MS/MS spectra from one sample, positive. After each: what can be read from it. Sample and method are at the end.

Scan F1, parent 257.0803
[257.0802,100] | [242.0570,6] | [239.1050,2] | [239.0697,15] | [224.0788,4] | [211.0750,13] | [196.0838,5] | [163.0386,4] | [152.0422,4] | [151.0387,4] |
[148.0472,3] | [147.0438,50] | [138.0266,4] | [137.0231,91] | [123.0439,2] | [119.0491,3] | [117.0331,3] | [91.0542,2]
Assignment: [M+H]+ of C15H12O4; probably isoliquiritigenin, O=C(C=Cc1ccc(O)cc1)c1ccc(O)cc1O or a near isomer. tR 10.5 min.
Candidates for C15H12O4 [M+H]+, with the chance of each: isoliquiritigenin, O=C(C=Cc1ccc(O)cc1)c1ccc(O)cc1O: 0.42 | Liquiritigenin, O=C1CC(c2ccc(O)cc2)Oc2cc(O)ccc21: 0.12 | not listed: 0.46
Peak formulas, by exact mass: 137.0231 C7H5O3+ | 147.0438 C9H7O2+ | 151.0387 C8H7O3+ | 163.0386 C9H7O3+ | 211.0750 C14H11O2+ | 239.0697 C15H11O3+ | 257.0802 C15H13O4+ (precursor)

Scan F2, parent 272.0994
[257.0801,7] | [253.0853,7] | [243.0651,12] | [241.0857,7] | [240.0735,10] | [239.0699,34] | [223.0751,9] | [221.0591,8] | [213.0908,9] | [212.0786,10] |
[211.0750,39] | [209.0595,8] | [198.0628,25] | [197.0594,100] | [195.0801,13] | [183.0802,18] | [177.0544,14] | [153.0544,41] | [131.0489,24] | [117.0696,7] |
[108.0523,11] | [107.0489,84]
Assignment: Best ion formula, uncertain: C16H15O4+. What was isolated is the M+1 isotope of that ion. tR 10.6 min.

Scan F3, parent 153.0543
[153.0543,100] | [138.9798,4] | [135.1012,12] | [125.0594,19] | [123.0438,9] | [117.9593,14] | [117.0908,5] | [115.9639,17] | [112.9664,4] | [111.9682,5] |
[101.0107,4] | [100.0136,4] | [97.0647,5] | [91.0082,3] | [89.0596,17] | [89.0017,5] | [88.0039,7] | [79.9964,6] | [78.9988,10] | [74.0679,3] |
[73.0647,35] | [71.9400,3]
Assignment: Ion C8H9O3+, likely [M+H]+ of C8H8O3; structure open. tR 10.6 min.

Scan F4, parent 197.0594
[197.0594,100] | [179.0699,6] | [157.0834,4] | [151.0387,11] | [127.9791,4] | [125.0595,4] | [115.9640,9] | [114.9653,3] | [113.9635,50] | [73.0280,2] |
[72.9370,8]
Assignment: Probably not a sample metabolite as such: calcium adduct ion, CaC7H13N2O2+. tR 10.6 min.

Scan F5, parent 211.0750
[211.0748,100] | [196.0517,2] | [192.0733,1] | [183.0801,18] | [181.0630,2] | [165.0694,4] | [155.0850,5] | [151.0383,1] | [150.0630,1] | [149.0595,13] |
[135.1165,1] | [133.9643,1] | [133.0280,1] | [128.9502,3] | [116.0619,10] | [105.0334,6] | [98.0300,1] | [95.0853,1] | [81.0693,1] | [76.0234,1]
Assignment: Best ion formula, uncertain: C14H11O2+. tR 10.6 min.
Peak formulas, by exact mass: 105.0334 C7H5O+ | 133.0280 C8H5O2+ | 155.0850 C12H11+ | 165.0694 C13H9+ | 181.0630 C13H9O+ | 183.0801 C13H11O+ | 211.0748 C14H11O2+ (precursor)

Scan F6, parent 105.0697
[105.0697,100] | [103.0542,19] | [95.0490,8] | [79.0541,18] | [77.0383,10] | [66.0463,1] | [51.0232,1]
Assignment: The ion is C8H9+. tR 10.6 min.
Peak formulas, by exact mass: 51.0232 C4H3+ | 77.0383 C6H5+ | 79.0541 C6H7+ | 105.0697 C8H9+ (precursor)

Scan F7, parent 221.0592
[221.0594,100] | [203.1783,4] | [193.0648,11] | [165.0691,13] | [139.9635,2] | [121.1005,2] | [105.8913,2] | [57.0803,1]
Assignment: Best ion formula, uncertain: C15H9O2+. This ion alone may not settle the call. tR 10.6 min.
Peak formulas, by exact mass: 165.0691 C13H9+ | 193.0648 C14H9O+ | 221.0594 C15H9O2+ (precursor)

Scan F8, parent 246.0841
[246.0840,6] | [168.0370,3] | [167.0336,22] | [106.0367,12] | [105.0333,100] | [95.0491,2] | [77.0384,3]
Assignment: Best ion formula, uncertain: C14H13O4+. What was isolated is the M+1 isotope of that ion. tR 10.6 min.

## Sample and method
The study covers: Bacteria, Fungi
Acquired on: Q Exactive Plus
Preparation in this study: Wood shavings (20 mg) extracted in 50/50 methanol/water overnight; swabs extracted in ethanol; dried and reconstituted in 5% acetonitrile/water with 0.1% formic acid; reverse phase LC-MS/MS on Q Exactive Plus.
Run details: method: reverse phase LC-MS/MS, Q Exactive Plus; extract: 50% methanol soak; material: wood shavings extract
Study: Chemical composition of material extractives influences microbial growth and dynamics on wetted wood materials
Keywords: metabolomics, built environment, wood
